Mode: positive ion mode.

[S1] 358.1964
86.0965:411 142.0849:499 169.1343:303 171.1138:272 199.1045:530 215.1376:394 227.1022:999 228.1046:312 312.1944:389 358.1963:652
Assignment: C16H28N3O6+; most likely C16H27N3O6 as [M+H]+. No structure assigned. A better scan would help confirm this. Estimated probability 0.89. Observed at 180 s.
Peaks:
358.1963 precursor
227.1022 C10H15N2O4+
215.1376 C10H19N2O3+
169.1343 C9H17N2O+
86.0965 C5H12N+

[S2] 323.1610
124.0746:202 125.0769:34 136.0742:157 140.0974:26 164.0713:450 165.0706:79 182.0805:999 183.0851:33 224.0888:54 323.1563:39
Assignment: Ion formula probably C16H23N2O5+. Estimated probability 0.51. Observed at 182 s.
Peaks:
323.1563 precursor
182.0805 C9H12NO3+
164.0713 C9H10NO2+
124.0746 C7H10NO+

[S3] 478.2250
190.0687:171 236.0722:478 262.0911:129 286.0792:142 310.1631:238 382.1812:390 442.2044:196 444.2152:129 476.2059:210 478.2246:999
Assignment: Mass differences fit 2 H2O to 442.2044. Observed at 183 s.

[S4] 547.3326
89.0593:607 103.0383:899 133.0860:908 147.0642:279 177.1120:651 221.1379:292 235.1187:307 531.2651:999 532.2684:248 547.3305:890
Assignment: Composition C24H51O13+; not identified further. Class: Organooxygen compounds. Estimated probability 0.94. Observed at 186 s.
Peaks:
547.3305 precursor
221.1379 C10H21O5+
177.1120 C8H17O4+
147.0642 C6H11O4+
133.0860 C6H13O3+
103.0383 C4H7O3+
89.0593 C4H9O2+

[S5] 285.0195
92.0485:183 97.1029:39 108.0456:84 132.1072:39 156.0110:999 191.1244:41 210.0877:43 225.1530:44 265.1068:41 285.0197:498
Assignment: [M+H]+ of C10H9ClN4O2S; best candidate, uncertain: Sulfachloropyridazine, Nc1ccc(S(=O)(=O)Nc2ccc(Cl)nn2)cc1. Class: Benzene and substituted derivatives. Estimated probability 0.58. Observed at 187 s.
Peaks:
285.0197 precursor
156.0110 C6H6NO2S+
92.0485 C6H6N+
Ranked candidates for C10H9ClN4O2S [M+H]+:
Sulfachloropyridazine, Nc1ccc(S(=O)(=O)Nc2ccc(Cl)nn2)cc1 0.58
Sulfaclozine, Nc1ccc(S(=O)(=O)Nc2cncc(Cl)n2)cc1 0.26
sulfachlorpyrazine, Nc1ccc(S(=O)(=O)Nc2cnc(Cl)cn2)cc1 0.03
none of these 0.13

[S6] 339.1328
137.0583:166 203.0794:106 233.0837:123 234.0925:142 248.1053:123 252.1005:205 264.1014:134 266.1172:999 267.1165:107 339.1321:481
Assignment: [M+H]+ of C19H18N2O4; a weak lead is COc1cc(C2NC(C(=O)O)Cc3c2[nH]c2ccccc32)ccc1O or something close to it. Class: Harmala alkaloids. Estimated probability 0.52. Observed at 189 s.
Peaks:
339.1321 precursor
266.1172 C17H16NO2+
264.1014 C17H14NO2+
252.1005 C16H14NO2+
248.1053 C17H14NO+
233.0837 C16H11NO+•
Ranked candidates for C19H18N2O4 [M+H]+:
COc1cc(C2NC(C(=O)O)Cc3c2[nH]c2ccccc32)ccc1O 0.36
COc1ccc(C2NC(C(=O)O)Cc3c2[nH]c2ccccc32)cc1O 0.19
none of these 0.45

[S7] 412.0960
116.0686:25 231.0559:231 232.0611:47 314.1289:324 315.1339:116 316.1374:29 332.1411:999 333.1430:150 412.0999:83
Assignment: [M+H]+ of C17H18FN3O6S, probably sulfociprofloxacin, O=C(O)c1cn(C2CC2)c2cc(N3CCN(S(=O)(=O)O)CC3)c(F)cc2c1=O. Class: Quinolines and derivatives. Estimated probability 0.76. Observed at 190 s.
Peaks:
412.0999 precursor
332.1411 C17H19FN3O3+
314.1289 C17H17FN3O2+
Ranked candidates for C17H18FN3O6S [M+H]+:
sulfociprofloxacin, O=C(O)c1cn(C2CC2)c2cc(N3CCN(S(=O)(=O)O)CC3)c(F)cc2c1=O 0.76
none of these 0.24

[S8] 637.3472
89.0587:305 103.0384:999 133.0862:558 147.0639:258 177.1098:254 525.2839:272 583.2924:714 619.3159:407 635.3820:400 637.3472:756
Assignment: By mass alone: 133.0862 C6H13O3+, 103.0384 C4H7O3+, 89.0587 C4H9O2+. Commonly read as 133.0862 (polyethylene glycol unit), 89.0587 (polyethylene glycol unit), though other structures fit. Observed at 194 s.

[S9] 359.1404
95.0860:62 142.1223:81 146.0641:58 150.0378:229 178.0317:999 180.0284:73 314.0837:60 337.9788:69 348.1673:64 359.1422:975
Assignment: C19H23N2O3S+; most likely C19H22N2O3S as [M+H]+. No structure assigned. A better scan would help confirm this. Estimated probability 0.75. Observed at 196 s.
Peaks:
359.1422 precursor
314.0837 C17H16NO3S+
178.0317 C9H8NOS+
150.0378 C8H8NS+
142.1223 C8H16NO+
95.0860 C7H11+
Ranked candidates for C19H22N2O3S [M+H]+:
CNCCN1C(=O)C(O)C(c2ccc(OC)cc2)Sc2ccccc21 0.15
Deacetyl-O-demethyldiltiazem, CN(C)CCN1C(=O)C(O)C(c2ccc(O)cc2)Sc2ccccc21 0.10
none of these 0.75

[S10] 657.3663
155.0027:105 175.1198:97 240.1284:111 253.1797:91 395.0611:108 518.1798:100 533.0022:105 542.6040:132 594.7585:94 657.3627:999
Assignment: Ion formula probably C28H58NaO15+. This ion alone may not settle the call. Observed at 197 s.

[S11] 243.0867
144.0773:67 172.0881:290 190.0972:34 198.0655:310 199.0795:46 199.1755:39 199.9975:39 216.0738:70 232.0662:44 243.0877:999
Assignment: Composition C12H11N4O2+; not identified further. A better scan would help confirm this. Observed at 200 s.

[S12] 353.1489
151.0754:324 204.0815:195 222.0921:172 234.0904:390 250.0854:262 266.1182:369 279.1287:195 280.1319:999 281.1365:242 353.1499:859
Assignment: [M+H]+ of C20H20N2O4, probably CCOc1cc(C2NC(C(=O)O)Cc3c2[nH]c2ccccc32)ccc1O. Class: Harmala alkaloids. Estimated probability 0.72. Observed at 203 s.
Peaks:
353.1499 precursor
280.1319 C18H18NO2+
266.1182 C17H16NO2+
250.0854 C16H12NO2+
234.0904 C16H12NO+
222.0921 C15H12NO+
204.0815 C15H10N+
151.0754 C9H11O2+
Ranked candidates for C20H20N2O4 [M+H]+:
CCOc1cc(C2NC(C(=O)O)Cc3c2[nH]c2ccccc32)ccc1O 0.72
CCOc1ccc(C2NC(C(=O)O)Cc3c2[nH]c2ccccc32)cc1O 0.06
none of these 0.22

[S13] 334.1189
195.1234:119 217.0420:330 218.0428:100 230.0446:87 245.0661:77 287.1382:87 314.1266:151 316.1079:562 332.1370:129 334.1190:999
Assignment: Ion formula probably C16H17FN3O4+. A better scan would help confirm this. Observed at 203 s.

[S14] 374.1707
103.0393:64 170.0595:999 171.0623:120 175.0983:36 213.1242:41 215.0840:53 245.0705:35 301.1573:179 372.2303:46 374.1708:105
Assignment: Ion formula probably C19H24N3O5+. Estimated probability 0.77. Observed at 206 s.
Peaks:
374.1708 precursor
215.0840 C17H11+
213.1242 C10H17N2O3+
170.0595 C11H8NO+
103.0393 C4H7O3+

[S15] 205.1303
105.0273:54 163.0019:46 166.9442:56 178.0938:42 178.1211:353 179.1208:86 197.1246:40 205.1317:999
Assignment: Ion formula probably C10H18N2NaO+. A better scan would help confirm this. Observed at 210 s.

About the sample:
Sample origin: Homo sapiens
Mass spectrometer: maXis impact HD
Method: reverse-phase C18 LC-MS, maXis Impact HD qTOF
Extract: 90% ethanol-water
Material: stool (fecal swab)
Dataset: American Gut Phase 1 - Metabolomics
